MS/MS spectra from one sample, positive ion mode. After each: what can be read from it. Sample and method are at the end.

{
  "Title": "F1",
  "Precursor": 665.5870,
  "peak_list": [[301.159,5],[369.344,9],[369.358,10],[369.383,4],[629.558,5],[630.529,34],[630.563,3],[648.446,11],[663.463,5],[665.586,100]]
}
Ion formula probably C45H77O3+. Another ion of the same compound would help confirm this. It comes off at 583 s.

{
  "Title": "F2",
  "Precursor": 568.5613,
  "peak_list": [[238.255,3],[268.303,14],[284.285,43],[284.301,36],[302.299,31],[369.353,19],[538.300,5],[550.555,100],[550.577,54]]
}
Reads as inorganic or metal-containing ion. A better scan would help confirm this. It comes off at 461 s.

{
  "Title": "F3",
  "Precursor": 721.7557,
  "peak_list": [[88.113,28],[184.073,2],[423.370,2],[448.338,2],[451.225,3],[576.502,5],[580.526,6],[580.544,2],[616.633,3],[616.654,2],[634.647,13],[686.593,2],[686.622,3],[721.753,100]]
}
By mass alone: 88.113 C5H14N+. Ranked ion formulas (unconfirmed): C47H97N2O2+ (33% of fragment height). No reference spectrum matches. It comes off at 540 s.

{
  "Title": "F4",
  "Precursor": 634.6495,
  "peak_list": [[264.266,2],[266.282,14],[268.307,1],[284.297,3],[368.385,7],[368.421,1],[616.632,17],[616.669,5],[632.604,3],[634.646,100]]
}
Ion formula probably C42H84NO2+. Another ion of the same compound would help confirm this. It comes off at 545 s.

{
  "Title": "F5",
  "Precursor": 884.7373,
  "peak_list": [[88.113,1],[184.074,1],[571.476,1],[573.487,52,"C37H65O4+"],[575.506,13,"C37H67O4+"],[587.466,2],[597.495,2],[599.507,3,"C39H67O4+"],[601.521,4,"C39H69O4+"],[613.485,2,"C39H65O5+"],[625.505,1],[867.706,14,"C55H95O7+"],[881.909,1],[884.739,100,"precursor"]]
}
Ion formula probably C55H98NO7+. It comes off at 570 s.

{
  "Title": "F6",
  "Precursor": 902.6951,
  "peak_list": [[184.073,10,"C5H15NO4P+"],[815.701,10],[902.699,100,"precursor"]]
}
A weak lead: PC O-46:7, C54H96NO7P, [M+H]+. It comes off at 496 s.

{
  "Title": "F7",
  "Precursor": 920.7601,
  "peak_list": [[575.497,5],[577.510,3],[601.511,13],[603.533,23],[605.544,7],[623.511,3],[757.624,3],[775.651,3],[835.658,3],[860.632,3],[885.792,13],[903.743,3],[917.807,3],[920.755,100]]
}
Ion formula probably C59H100NO6+. The selected precursor is its M+2 isotope peak. It comes off at 582 s.

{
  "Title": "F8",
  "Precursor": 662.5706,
  "peak_list": [[271.236,4],[289.249,5],[313.277,26,"C22H35N+•"],[315.262,5],[337.270,6],[339.288,45],[345.277,4],[363.290,25,"C23H39O3+"],[389.300,13],[627.539,100,"C41H71O4+"],[627.593,6],[644.594,6],[645.554,63],[662.572,98,"precursor"]]
}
Ion formula C41H76NO5+; adduct and structure open. Likely class: Glycerolipids. A better scan would help confirm this. It comes off at 474 s.

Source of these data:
Organism or sample type: Homo sapiens
Material: plasma
Study: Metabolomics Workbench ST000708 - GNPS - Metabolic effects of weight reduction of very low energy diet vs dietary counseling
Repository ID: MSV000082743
